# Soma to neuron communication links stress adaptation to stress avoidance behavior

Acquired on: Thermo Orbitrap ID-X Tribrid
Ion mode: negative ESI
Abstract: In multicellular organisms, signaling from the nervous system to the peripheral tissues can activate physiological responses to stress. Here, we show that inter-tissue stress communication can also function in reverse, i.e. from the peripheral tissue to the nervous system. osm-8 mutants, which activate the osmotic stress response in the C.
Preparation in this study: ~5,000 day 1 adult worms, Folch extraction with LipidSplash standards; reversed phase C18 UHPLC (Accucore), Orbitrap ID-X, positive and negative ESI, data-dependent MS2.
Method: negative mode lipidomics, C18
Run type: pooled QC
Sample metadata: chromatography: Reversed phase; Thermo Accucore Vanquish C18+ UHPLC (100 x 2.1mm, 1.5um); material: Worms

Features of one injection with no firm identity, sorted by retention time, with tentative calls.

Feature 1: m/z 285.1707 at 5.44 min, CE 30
peaks = [(59.0139, 999, "C2H3O2-"), (67.0530, 342), (87.0089, 329, "C3H3O3-"), (139.8650, 333), (285.1708, 579, "C15H25O5- (precursor)")]
Assignment: Best ion formula, uncertain: C15H25O5-. Estimated probability 0.64. The spectrum may be mixed.

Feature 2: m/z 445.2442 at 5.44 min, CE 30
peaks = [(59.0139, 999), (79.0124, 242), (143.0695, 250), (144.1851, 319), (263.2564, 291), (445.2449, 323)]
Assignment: Best ion formula, uncertain: C22H37O9-. A better scan would help confirm this. The spectrum may be mixed.

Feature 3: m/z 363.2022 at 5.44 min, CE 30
peaks = [(57.0348, 520, "C3H5O-"), (58.0233, 412), (59.0139, 999, "C2H3O2-"), (189.8387, 367), (193.9294, 337)]
Assignment: Best ion formula, uncertain: C17H31O8-. Estimated probability 0.72. The spectrum may be mixed.

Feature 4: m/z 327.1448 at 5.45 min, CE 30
peaks = [(59.0139, 999, "C2H3O2-"), (87.0089, 556, "C3H3O3-"), (131.9694, 463, "C3O6-•"), (309.2450, 587)]
Assignment: Best ion formula, uncertain: C16H23O7-. Estimated probability 0.72. The spectrum may be mixed.

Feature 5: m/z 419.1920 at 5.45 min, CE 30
peaks = [(59.0138, 999, "C2H3O2-"), (60.0173, 105), (69.0928, 74), (97.0661, 149, "C6H9O-"), (129.0567, 72, "C6H9O3-"), (170.9280, 76), (216.2038, 77), (245.7575, 72)]
Assignment: The ion is C19H31O10-. A better scan would help confirm this. Estimated probability 0.95. The spectrum may be mixed.

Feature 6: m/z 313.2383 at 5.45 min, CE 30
peaks = [(59.0139, 999, "C2H3O2-"), (87.0086, 283, "C3H3O3-"), (89.0249, 144, "C3H5O3-"), (91.0223, 478), (93.0779, 140), (133.9938, 137), (135.8661, 150), (252.9214, 141), (299.1113, 167), (313.2398, 552, "C18H33O4- (precursor)")]
Assignment: The ion is C18H33O4-. A better scan would help confirm this. Estimated probability 0.90. The spectrum may be mixed.

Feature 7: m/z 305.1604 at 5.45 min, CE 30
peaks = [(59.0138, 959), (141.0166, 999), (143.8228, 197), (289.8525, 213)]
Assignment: The ion is C14H25O7-. This ion alone may not settle the call. Much of the strong signal is not assigned to this ion. The spectrum may be mixed.

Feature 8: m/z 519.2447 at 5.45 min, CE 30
peaks = [(59.0139, 999, "C2H3O2-"), (103.8953, 445), (107.0283, 433), (109.9789, 402), (113.0613, 413, "C6H9O2-")]
Assignment: Best ion formula, uncertain: C24H39O12-. This ion alone may not settle the call. Estimated probability 0.80. The spectrum may be mixed.

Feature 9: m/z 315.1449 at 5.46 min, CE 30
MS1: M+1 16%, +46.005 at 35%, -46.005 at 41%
peaks = [(58.8965, 153), (59.0138, 999, "C2H3O2-"), (87.0090, 190, "C3H3O3-"), (113.0600, 159, "C6H9O2-"), (304.8035, 130), (311.1952, 134), (315.1458, 279, "C15H23O7- (precursor)")]
Assignment: Best ion formula, uncertain: C15H23O7-. A better scan would help confirm this. Estimated probability 0.90.

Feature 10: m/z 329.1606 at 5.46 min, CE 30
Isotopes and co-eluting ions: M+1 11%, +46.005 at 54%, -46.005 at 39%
peaks = [(59.0138, 999, "C2H3O2-"), (73.0296, 171, "C3H5O2-"), (78.9543, 200), (87.0086, 420, "C3H3O3-"), (143.0717, 215, "C7H11O3-"), (295.2296, 227), (329.1615, 834, "C16H25O7- (precursor)")]
Assignment: Best ion formula, uncertain: C16H25O7-. A better scan would help confirm this. Estimated probability 0.86.

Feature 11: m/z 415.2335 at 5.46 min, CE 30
peaks = [(59.0137, 999, "C2H3O2-"), (97.0658, 175, "C6H9O-"), (143.0711, 169, "C7H11O3-"), (154.9517, 160), (335.3324, 130), (415.2288, 165)]
Assignment: Best ion formula, uncertain: C21H35O8-. Estimated probability 0.77. The spectrum may be mixed.

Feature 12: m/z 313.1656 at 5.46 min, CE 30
peaks = [(59.0139, 999, "C2H3O2-"), (91.0222, 445), (186.9588, 195), (313.1646, 444, "C16H25O6- (precursor)")]
Assignment: Best ion formula, uncertain: C16H25O6-. A better scan would help confirm this. Estimated probability 0.87. The spectrum may be mixed.

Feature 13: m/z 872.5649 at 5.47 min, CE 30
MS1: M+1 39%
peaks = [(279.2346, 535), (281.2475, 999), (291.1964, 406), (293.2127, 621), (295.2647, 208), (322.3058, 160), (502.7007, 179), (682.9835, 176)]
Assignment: Best ion formula, uncertain: C46H83NO12P-.

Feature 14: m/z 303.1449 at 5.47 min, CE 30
peaks = [(59.0140, 999, "C2H3O2-"), (72.9945, 294), (87.0089, 605, "C3H3O3-"), (113.0611, 300, "C6H9O2-"), (180.1675, 262), (228.1193, 418)]
Assignment: Best ion formula, uncertain: C14H23O7-. Estimated probability 0.57. The spectrum may be mixed.

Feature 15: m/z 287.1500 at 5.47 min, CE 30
peaks = [(59.0138, 999, "C2H3O2-"), (87.0085, 62, "C3H3O3-"), (97.0664, 53, "C6H9O-"), (134.1352, 51), (203.9723, 74), (227.9743, 118), (287.1497, 66, "C14H23O6- (precursor)")]
Assignment: Best ion formula, uncertain: C14H23O6-. Estimated probability 0.57. The spectrum may be mixed.

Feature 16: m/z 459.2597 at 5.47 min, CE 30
peaks = [(59.0137, 999, "C2H3O2-"), (116.0848, 198), (244.2105, 213), (244.9050, 192)]
Assignment: Best ion formula, uncertain: C23H39O9-. A better scan would help confirm this. Estimated probability 0.86. The spectrum may be mixed.

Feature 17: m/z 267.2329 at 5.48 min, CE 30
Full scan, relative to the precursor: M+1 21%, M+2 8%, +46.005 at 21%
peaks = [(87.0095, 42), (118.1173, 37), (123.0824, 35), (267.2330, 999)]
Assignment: Best ion formula, uncertain: C17H31O2-. This ion alone may not settle the call.

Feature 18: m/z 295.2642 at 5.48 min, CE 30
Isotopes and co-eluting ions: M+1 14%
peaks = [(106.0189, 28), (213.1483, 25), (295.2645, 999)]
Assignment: Best ion formula, uncertain: C19H35O2-. A better scan would help confirm this.

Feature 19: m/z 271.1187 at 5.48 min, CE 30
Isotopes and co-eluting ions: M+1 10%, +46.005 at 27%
peaks = [(59.0142, 264, "C2H3O2-"), (76.9404, 205), (87.0088, 375, "C3H3O3-"), (183.1030, 388, "C10H15O3- (loss of C3H4O3)"), (271.1186, 999, "C13H19O6- (precursor)")]
Assignment: Best ion formula, uncertain: C13H19O6-. Estimated probability 0.70.

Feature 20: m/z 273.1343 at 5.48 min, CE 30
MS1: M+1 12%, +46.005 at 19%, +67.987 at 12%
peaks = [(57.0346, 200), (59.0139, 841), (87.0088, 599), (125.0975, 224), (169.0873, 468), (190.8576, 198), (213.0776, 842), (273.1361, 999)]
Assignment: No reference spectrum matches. No confident formula.

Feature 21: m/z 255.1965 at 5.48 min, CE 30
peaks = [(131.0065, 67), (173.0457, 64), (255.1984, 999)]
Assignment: The ion is C15H27O3-. A better scan would help confirm this. The spectrum may be mixed.

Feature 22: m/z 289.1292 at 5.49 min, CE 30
peaks = [(58.0061, 92), (59.0138, 999, "C2H3O2-"), (60.0174, 124), (71.0163, 85), (289.1272, 219, "C13H21O7- (precursor)")]
Assignment: C13H21O7-; most likely C13H22O7 as [M-H]-. No structure assigned. Estimated probability 0.72. The spectrum may be mixed.
Chance of each structure for C13H22O7 [M-H]-: 7% CC1=CC(O)C(OC2OC(CO)C(O)C(O)C2O)CC1; 3% (6-acetyloxy-3,7-dihydroxy-5,5-dimethyloxocan-4-yl) acetate, CC(=O)OC1C(O)COCC(O)C(OC(C)=O)C1(C)C; 90% none of these

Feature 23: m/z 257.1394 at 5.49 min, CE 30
peaks = [(87.0090, 347, "C3H3O3-"), (89.9867, 263), (111.9051, 252), (137.0612, 472, "C8H9O2-"), (153.0927, 312, "C9H13O2-"), (186.1531, 240), (213.1134, 317, "C11H17O4- (loss of C2H4O)"), (231.0086, 269), (235.2808, 265), (257.1401, 999, "C13H21O5- (precursor)")]
Assignment: Best ion formula, uncertain: C13H21O5-. Estimated probability 0.76. The spectrum may be mixed.

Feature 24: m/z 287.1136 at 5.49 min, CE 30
peaks = [(59.0138, 999, "C2H3O2-"), (70.0355, 71), (87.0088, 101, "C3H3O3-"), (203.9743, 110), (227.9753, 94), (287.1146, 121, "C13H19O7- (precursor)")]
Assignment: Best ion formula, uncertain: C13H19O7-. Estimated probability 0.56. The spectrum may be mixed.

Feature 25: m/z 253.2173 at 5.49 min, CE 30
peaks = [(188.8782, 90), (209.1548, 646, "C13H21O2- (loss of C3H8)"), (253.2176, 999, "C16H29O2- (precursor)")]
Assignment: The ion is C16H29O2-. A better scan would help confirm this. Estimated probability 0.93. The spectrum may be mixed.

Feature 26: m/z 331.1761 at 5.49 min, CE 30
peaks = [(59.0139, 999, "C2H3O2-"), (164.9508, 105), (271.1194, 129, "C13H19O6- (loss of C3H8O)"), (331.1762, 242, "C16H27O7- (precursor)")]
Assignment: Best ion formula, uncertain: C16H27O7-. Estimated probability 0.89. The spectrum may be mixed.

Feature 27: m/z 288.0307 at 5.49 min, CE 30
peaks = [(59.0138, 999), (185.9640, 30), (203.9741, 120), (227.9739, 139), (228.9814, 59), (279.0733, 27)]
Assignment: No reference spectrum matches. Formula candidates: C11H12Cl2N3O2- 0.85. The first would be C11H13Cl2N3O2 as [M-H]-. Under C11H12Cl2N3O2-: fragments: 227.9739 C8H4Cl2N3O-, 203.9741 C6H4Cl2N3O-, 59.0138 C2H3O2-. The spectrum may be mixed.

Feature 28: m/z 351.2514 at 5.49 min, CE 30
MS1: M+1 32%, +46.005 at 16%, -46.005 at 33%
peaks = [(59.0138, 118, "C2H3O2-"), (61.9888, 56), (173.0116, 53), (269.2485, 999, "C17H33O2- (loss of C2H3NaO2)"), (346.1251, 54), (351.2541, 127, "C19H36NaO4- (precursor)")]
Assignment: Best ion formula, uncertain: C19H36NaO4-. This ion alone may not settle the call. Estimated probability 0.83.

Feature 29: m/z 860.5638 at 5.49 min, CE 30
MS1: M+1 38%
peaks = [(178.1378, 93), (223.1346, 166, "C13H19O3-"), (267.2333, 999, "C17H31O2-"), (279.1979, 243), (281.2506, 147), (293.2124, 853, "C18H29O3-"), (387.2216, 108), (698.4482, 109)]
Assignment: Tentatively the lipid PC 36:3;O2 (C44H82NO10P, [M+HCOO]-). Estimated probability 0.56.

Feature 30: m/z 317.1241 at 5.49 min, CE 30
peaks = [(59.0138, 999, "C2H3O2-"), (87.0089, 370, "C3H3O3-"), (99.0453, 607, "C5H7O2-"), (113.0613, 180, "C6H9O2-"), (143.0714, 207, "C7H11O3-"), (145.0504, 150, "C6H9O4-")]
Assignment: The ion is C14H21O8-. A better scan would help confirm this. Estimated probability 0.97. The spectrum may be mixed.

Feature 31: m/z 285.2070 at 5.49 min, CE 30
peaks = [(59.0139, 841, "C2H3O2-"), (127.8702, 245), (285.2077, 999, "C16H29O4- (precursor)")]
Assignment: The ion is C16H29O4-. A better scan would help confirm this. Estimated probability 0.97. The spectrum may be mixed.

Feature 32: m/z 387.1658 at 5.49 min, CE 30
peaks = [(59.0138, 999, "C2H3O2-"), (141.0162, 155), (206.8117, 146), (254.8049, 146), (291.9675, 141)]
Assignment: Best ion formula, uncertain: C18H27O9-. Estimated probability 0.64. The spectrum may be mixed.

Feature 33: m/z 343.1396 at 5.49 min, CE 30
peaks = [(59.0140, 999, "C2H3O2-"), (87.0087, 277, "C3H3O3-"), (143.0724, 197), (197.8296, 194), (283.2645, 299), (343.1381, 299, "C16H23O8- (precursor)")]
Assignment: Best ion formula, uncertain: C16H23O8-. Estimated probability 0.80. The spectrum may be mixed.

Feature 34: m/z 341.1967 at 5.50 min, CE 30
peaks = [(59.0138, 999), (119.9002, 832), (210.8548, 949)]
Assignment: Best ion formula, uncertain: C18H29O6-. The spectrum may be mixed.
